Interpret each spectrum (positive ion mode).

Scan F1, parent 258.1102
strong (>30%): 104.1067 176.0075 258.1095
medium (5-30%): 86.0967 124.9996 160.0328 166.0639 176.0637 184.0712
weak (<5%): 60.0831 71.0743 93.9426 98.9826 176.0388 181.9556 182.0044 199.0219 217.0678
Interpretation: The ion is C8H21NO6P+. It comes off at 0.4 min.

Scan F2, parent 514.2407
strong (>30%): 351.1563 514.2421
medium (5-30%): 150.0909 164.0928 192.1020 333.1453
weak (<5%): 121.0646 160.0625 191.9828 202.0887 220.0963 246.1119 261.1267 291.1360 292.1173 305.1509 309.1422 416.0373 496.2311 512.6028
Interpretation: Likely N-Acetylpuromycin, COc1ccc(CC(NC(C)=O)C(=O)NC2C(CO)OC(n3cnc4c(N(C)C)ncnc43)C2O)cc1 (C24H31N7O6, [M+H]+). Likely class: Purine nucleosides. (p = 0.77). It comes off at 0.4 min.
Fragment ions: 514.2421 precursor; 246.1119 C14H16NO3+; 220.0963 C12H14NO3+ (piece *C(=O)C(Cc1ccc(OC)cc1)NC(C)=O); 192.1020 C11H14NO2+ (piece *C(Cc1ccc(OC)cc1)NC(C)=O); 164.0928 C7H10N5+ (piece *n1cnc2c(N(C)C)ncnc21); 150.0909 C9H12NO+; 121.0646 C8H9O+ methoxybenzyl
Candidates for C24H31N7O6 [M+H]+, with the chance of each: N-Acetylpuromycin, COc1ccc(CC(NC(C)=O)C(=O)NC2C(CO)OC(n3cnc4c(N(C)C)ncnc43)C2O)cc1 0.77; other 0.23

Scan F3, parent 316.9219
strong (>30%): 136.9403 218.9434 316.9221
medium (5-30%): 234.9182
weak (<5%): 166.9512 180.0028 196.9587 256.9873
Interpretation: Probably not a sample metabolite as such: salt cluster ion, C4H9O8PNaK2+. (p = 0.97). It comes off at 0.5 min.

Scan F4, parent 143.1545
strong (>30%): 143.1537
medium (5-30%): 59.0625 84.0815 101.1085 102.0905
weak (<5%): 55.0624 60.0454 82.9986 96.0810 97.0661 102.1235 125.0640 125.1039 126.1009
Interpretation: Tentative composition C8H19N2+. This ion alone may not settle the call. It comes off at 0.1 min.

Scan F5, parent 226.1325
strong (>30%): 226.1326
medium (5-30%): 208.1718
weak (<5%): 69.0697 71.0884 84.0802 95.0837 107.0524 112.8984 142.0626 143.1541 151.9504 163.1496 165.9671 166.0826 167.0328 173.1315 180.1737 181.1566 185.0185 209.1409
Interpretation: The ion is C9H21KN3O+. This ion alone may not settle the call. It comes off at 0.5 min.

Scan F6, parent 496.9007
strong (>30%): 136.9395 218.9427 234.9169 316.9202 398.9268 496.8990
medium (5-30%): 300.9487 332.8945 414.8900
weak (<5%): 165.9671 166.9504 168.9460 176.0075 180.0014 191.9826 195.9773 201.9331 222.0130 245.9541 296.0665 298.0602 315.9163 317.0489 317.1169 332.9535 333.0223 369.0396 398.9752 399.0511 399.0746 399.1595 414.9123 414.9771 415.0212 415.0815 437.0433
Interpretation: Reads as inorganic or metal-containing ion. (p = 0.80). It comes off at 0.4 min.

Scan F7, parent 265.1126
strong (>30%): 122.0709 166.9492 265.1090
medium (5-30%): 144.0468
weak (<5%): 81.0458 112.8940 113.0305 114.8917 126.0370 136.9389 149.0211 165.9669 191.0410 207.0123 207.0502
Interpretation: The ion is C12H17N4OS+. It comes off at 0.4 min.

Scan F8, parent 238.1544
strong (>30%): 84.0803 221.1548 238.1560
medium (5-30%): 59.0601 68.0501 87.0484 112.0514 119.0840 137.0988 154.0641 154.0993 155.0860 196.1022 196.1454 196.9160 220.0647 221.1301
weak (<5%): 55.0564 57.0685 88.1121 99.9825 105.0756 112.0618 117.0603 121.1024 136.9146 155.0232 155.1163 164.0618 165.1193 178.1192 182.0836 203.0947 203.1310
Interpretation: Tentative composition C12H20N3O2+. This ion alone may not settle the call. It comes off at 0.1 min.

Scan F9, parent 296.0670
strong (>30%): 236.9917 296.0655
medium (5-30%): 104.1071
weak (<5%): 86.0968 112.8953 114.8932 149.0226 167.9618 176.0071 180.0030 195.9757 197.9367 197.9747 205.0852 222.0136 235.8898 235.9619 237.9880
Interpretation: Likely Glycero-3-phosphocholine, C[N+](C)(C)CCOP(=O)([O-])OCC(O)CO (C8H20NO6P, [M+K]+). Likely class: Glycerophospholipids. A better scan would help confirm this. (p = 0.82). It comes off at 0.4 min.
Fragment ions: 296.0655 precursor; 237.9880 C4H10KNO6P+; 236.9917 C5H11KO6P+ (piece *CCOP(=O)([O-])OCC(O)CO); 104.1071 C5H14NO+ choline; 86.0968 C5H12N+
Candidates for C8H20NO6P [M+K]+, with the chance of each: Glycero-3-phosphocholine, C[N+](C)(C)CCOP(=O)([O-])OCC(O)CO 0.82; other 0.18

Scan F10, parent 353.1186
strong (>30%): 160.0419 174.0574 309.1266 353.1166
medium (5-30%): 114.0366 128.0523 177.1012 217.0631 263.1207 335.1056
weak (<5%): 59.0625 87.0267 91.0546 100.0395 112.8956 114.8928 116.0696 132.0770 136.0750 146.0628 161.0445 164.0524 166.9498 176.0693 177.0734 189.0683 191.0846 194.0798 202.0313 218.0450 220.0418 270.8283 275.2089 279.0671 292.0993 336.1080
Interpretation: [M+H]+ of C16H20N2O5S; best candidate, uncertain: Benzylpenicilloic acid, CC1(C)SC(C(NC(=O)Cc2ccccc2)C(=O)O)NC1C(=O)O. Likely class: Carboxylic acids and derivatives. (p = 0.70). It comes off at 0.4 min.
Fragment ions: 353.1166 precursor; 335.1056 C16H19N2O4S+; 309.1266 C15H21N2O3S+; 263.1207 C14H19N2OS+; 217.0631 C8H13N2O3S+; 177.1012 C10H13N2O+; 174.0574 C7H12NO2S+; 160.0419 C6H10NO2S+; 146.0628 C6H12NOS+; 136.0750 C8H10NO+; 128.0523 C6H10NS+; 114.0366 C5H8NS+; 91.0546 C7H7+
Candidates for C16H20N2O5S [M+H]+, with the chance of each: Benzylpenicilloic acid, CC1(C)SC(C(NC(=O)Cc2ccccc2)C(=O)O)NC1C(=O)O 0.70; CC1(C)C(C(=O)O)N2C(=O)C(NC(=O)Cc3ccccc3)C2[SH]1O 0.07; other 0.23

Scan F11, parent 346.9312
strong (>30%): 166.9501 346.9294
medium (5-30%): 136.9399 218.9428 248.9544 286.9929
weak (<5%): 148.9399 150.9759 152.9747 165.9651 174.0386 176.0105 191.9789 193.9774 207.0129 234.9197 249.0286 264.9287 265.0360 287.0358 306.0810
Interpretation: Reads as inorganic or metal-containing ion. (p = 0.80). It comes off at 0.4 min.

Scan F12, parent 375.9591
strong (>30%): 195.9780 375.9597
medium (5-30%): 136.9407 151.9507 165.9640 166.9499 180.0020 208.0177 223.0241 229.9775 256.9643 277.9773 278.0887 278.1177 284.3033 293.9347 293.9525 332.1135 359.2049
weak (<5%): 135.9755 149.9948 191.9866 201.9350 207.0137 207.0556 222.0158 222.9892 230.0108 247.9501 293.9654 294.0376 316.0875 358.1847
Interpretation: Reads as inorganic or metal-containing ion. (p = 0.80). It comes off at 0.5 min.

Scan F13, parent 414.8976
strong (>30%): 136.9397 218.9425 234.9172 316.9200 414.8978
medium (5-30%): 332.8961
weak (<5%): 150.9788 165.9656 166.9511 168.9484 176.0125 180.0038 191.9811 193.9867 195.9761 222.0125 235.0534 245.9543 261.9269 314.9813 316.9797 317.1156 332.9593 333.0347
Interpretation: Reads as inorganic or metal-containing ion. (p = 0.80). It comes off at 0.4 min.

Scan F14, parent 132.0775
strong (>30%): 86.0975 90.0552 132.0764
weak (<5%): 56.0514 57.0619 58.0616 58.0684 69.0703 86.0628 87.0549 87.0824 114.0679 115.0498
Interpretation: The ion is C4H10N3O2+. It comes off at 0.4 min.

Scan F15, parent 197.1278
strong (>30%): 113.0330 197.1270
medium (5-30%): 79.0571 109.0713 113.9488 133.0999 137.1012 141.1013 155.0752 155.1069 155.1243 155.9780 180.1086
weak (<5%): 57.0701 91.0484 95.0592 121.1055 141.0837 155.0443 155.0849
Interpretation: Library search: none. No formula scored well. Small ions: 155.1069 C9H15O2+, 57.0701 C4H9+. It comes off at 0.1 min.

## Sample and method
Organism or sample type: Homo sapiens
Strain: HuH-7_Lok
Treatment: BSA-oleate
Material: HuH-7_Lok liver cell line cells
Medium: delipidated serum DMEM
Genotype: TM6SF2 knockdown (shRNA)
Dose: 200 µM oleate for 24 h
Title: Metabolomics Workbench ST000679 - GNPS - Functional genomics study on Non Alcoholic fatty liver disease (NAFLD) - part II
